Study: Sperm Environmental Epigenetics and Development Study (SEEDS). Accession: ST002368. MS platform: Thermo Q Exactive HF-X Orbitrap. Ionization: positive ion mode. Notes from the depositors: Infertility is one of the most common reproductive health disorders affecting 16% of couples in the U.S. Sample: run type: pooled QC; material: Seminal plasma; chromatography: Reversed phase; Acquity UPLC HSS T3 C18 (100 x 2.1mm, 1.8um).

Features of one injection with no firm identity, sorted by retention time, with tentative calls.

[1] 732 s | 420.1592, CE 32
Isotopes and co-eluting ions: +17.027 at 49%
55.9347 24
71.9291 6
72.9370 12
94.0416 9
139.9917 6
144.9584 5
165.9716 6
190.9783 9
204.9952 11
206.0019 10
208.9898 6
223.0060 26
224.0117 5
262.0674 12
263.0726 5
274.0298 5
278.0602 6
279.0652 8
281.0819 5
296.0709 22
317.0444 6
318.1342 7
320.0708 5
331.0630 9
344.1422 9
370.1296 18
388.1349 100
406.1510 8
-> Likely iron adduct ion: FeC18H35NO4Cl+.

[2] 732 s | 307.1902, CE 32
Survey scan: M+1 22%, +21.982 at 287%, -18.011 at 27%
71.0858 20 C5H11+
91.0542 12 C7H7+
99.0806 24 C6H11O+
105.0699 11 C8H9+
117.0694 13 C9H9+
119.0854 21 C9H11+
129.0702 29 C10H9+
131.0859 47 C10H11+
133.0654 8 C9H9O+
143.0862 18 C11H11+
145.1021 14 C11H13+
147.0810 23 C10H11O+
151.1119 32 C10H15O+
155.0855 10 C12H11+
157.1025 9
159.0815 11 C11H11O+
163.1125 9 C11H15O+
169.1026 11
173.0967 23 C12H13O+
175.0752 17 C11H11O2+
187.0754 11
203.1443 10
225.1644 11 C17H21+ (loss of CH6O4)
229.1579 12
243.1742 51 C17H23O+ (loss of CH2O2 + H2O)
261.1837 36
271.1683 100
289.1718 26
-> The ion is C18H27O4+.
Possible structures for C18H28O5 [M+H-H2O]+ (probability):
14% CCCCCC(=O)CCC1C(=O)CC(O)C1CC=CCC(=O)O
86% something else

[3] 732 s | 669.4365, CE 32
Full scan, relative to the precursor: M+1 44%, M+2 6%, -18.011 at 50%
81.0695 23 C6H9+
93.0696 21 C7H9+
95.0855 17 C7H11+
105.0701 20 C8H9+
119.0855 21 C9H11+
131.0860 23 C10H11+
133.1010 17 C10H13+
145.1026 21
147.0795 20
157.1022 19 C12H13+
161.0959 20 C11H13O+
169.1013 20 C13H13+
173.0968 26 C12H13O+
185.0957 17 C13H13O+
189.0915 25 C12H13O2+
191.1090 19
201.1275 18 C14H17O+
207.1042 17
215.1470 21
245.1872 19
271.2076 21
281.1900 29 C20H25O+
299.2003 100 C20H27O2+
301.2149 34
315.1936 21
317.2108 66 C20H29O3+
335.2233 22
633.4190 20
-> Ion formula probably C40H61O8+. This scan alone may not settle the call.

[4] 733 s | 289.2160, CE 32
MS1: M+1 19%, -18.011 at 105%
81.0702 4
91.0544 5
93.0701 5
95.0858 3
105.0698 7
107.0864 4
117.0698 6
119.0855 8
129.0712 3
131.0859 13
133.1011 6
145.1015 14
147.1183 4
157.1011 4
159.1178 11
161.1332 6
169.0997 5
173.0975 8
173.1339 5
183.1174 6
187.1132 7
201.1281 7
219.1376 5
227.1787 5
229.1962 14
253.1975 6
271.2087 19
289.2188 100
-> Small ions: 161.1332 C12H17+, 157.1011 C12H13+, 145.1015 C11H13+, 133.1011 C10H13+, 131.0859 C10H11+, 119.0855 C9H11+, 117.0698 C9H9+, 105.0698 C8H9+, 95.0858 C7H11+, 93.0701 C7H9+, 91.0544 C7H7+, 81.0702 C6H9+. Often a marker: 91.0544 (benzyl or tropylium); isomers are possible. No confident formula. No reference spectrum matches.

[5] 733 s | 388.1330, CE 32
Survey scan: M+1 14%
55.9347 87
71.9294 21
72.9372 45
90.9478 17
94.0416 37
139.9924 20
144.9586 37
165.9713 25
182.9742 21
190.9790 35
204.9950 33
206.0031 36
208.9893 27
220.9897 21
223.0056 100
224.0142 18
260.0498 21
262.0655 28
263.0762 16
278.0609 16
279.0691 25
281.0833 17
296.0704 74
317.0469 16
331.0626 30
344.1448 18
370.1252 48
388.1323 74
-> Likely iron adduct ion: FeC17H31NO3Cl+.

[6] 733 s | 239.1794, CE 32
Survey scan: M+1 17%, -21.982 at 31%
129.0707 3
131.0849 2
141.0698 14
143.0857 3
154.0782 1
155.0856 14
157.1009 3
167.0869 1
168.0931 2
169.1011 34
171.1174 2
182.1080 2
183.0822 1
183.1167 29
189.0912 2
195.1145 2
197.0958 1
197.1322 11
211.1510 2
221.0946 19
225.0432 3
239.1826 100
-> Mass differences fit C3H6 to 197.1322, C4H8 to 183.1167. Small ions: 171.1174 C13H15+, 169.1011 C13H13+, 157.1009 C12H13+, 155.0856 C12H11+, 143.0857 C11H11+, 141.0698 C11H9+. No confident formula. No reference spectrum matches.

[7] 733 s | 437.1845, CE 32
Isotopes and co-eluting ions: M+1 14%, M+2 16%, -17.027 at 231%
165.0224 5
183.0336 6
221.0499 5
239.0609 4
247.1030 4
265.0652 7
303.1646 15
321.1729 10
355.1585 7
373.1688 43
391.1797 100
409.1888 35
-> Mass differences fit CO to 409.1888, CH2O2 to 391.1797, CH2O2 + H2O to 373.1688. No confident formula. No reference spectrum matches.

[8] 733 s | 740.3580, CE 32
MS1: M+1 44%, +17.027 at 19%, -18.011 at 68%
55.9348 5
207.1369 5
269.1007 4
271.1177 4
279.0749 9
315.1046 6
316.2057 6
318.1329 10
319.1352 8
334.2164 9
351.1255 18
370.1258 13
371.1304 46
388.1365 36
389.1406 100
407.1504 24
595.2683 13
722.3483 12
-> Mass differences fit H2O to 722.3483. No confident formula. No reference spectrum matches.

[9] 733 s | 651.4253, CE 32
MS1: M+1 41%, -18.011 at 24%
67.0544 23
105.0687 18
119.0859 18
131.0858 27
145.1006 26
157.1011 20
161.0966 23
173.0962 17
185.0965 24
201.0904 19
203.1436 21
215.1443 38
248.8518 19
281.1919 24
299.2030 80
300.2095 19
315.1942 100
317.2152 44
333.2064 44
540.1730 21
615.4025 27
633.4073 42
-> Ion formula probably C40H59O7+. Another ion of the same compound would help confirm this.

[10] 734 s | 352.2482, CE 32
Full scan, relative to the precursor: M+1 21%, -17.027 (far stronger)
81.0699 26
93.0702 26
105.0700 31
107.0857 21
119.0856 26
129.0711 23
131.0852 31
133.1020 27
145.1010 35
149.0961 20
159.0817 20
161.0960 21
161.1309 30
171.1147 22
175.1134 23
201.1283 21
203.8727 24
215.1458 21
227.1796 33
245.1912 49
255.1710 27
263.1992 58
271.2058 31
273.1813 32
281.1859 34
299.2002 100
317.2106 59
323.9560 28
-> The ion is C20H34NO4+.

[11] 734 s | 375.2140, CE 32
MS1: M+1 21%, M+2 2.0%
286.9826 2
357.2033 4 C20H30NaO4+ (loss of H2O)
375.2140 100 precursor
-> The ion is C20H32NaO5+. This scan alone may not settle the call.
Possible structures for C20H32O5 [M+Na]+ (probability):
33% Prostaglandin E2, CCCCCC(O)C=CC1C(O)CC(=O)C1CC=CCCCC(=O)O
9% PGI2, CCCCCC(O)C=CC1C(O)CC2OC(=CCCCC(=O)O)CC21
4% PGD2 (LMFA03010004), CCCCCC(O)C=CC1C(=O)CC(O)C1CC=CCCCC(=O)O
54% something else

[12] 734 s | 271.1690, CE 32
91.0543 17 C7H7+
105.0700 25 C8H9+
117.0702 32 C9H9+
129.0700 23 C10H9+
131.0854 53 C10H11+
133.1023 17
141.0707 20 C11H9+
143.0855 34 C11H11+
145.1010 41 C11H13+
155.0858 38 C12H11+
157.1016 30 C12H13+
159.0845 19
159.1159 29
169.1008 49 C13H13+
171.1172 23 C13H15+
173.0970 79 C12H13O+ (loss of C6H10O)
173.1331 21 C13H17+ (loss of C5H6O2)
183.1165 60 C14H15+ (loss of C4H8O2)
185.1324 16 C14H17+ (loss of C4H6O2)
187.1124 72 C13H15O+ (loss of C5H8O)
187.1494 74
197.1329 34 C15H17+ (loss of C3H6O2)
201.1271 39 C14H17O+ (loss of C4H6O)
211.1492 18 C16H19+ (loss of C2H4O2)
215.1443 16
227.1780 26
243.2191 23
253.1959 100
-> Ion formula probably C18H23O2+. The spectrum may be mixed.

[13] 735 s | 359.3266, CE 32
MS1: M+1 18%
240.2322 100 C15H30NO+
359.3276 15 precursor
-> [M]+ of C20H43N2O3; probably CCCCCCCCCCCC(=O)NCCC[N+](C)(C)CC(O)CO or a near isomer.
Possible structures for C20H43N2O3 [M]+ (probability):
73% CCCCCCCCCCCC(=O)NCCC[N+](C)(C)CC(O)CO
27% something else

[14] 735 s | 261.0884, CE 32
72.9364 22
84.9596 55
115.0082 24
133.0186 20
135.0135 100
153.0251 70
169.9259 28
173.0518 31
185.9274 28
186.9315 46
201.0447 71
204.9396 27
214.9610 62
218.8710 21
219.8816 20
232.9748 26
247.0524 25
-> Ion formula probably C16H14NaO2+. Another ion of the same compound would help confirm this. The spectrum may be mixed.

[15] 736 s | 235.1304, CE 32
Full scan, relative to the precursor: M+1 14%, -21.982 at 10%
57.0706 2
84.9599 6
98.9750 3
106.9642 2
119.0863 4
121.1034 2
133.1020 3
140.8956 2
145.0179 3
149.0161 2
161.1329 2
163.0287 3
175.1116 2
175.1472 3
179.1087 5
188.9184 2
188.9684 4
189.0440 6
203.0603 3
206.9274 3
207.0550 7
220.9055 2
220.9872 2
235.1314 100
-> The ion is C12H20NaO3+. Another ion of the same compound would help confirm this.

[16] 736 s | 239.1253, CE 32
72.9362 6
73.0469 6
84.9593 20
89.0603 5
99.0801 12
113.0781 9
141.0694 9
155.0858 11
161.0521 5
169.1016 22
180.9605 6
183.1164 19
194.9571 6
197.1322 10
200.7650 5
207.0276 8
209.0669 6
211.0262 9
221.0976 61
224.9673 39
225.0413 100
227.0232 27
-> Likely siloxane background ion. This scan alone may not settle the call. The spectrum may be mixed.

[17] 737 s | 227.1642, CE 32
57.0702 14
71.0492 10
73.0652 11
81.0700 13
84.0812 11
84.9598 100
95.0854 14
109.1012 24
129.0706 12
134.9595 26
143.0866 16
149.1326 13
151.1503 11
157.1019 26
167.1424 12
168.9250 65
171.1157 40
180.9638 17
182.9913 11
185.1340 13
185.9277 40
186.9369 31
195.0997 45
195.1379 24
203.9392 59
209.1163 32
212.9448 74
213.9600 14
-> Small ions: 149.1326 C11H17+, 109.1012 C8H13+, 95.0854 C7H11+, 81.0700 C6H9+, 73.0652 C4H9O+, 71.0492 C4H7O+, 57.0702 C4H9+. No confident formula. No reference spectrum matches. The spectrum may be mixed.

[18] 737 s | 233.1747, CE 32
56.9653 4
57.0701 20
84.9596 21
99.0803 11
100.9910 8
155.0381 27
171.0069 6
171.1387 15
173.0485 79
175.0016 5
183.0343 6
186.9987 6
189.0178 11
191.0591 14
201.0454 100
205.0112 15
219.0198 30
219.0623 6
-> Ion formula probably C12H25O4+. The call may need more than this one scan. Much of the strong signal is not assigned to this ion. The spectrum may be mixed.

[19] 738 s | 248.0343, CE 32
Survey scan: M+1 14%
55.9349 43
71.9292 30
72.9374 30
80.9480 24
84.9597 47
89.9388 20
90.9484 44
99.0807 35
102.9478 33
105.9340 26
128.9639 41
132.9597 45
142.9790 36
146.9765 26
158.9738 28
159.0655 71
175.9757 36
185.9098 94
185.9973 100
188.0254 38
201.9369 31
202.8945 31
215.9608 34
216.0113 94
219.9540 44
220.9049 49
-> Likely inorganic or metal-containing ion.
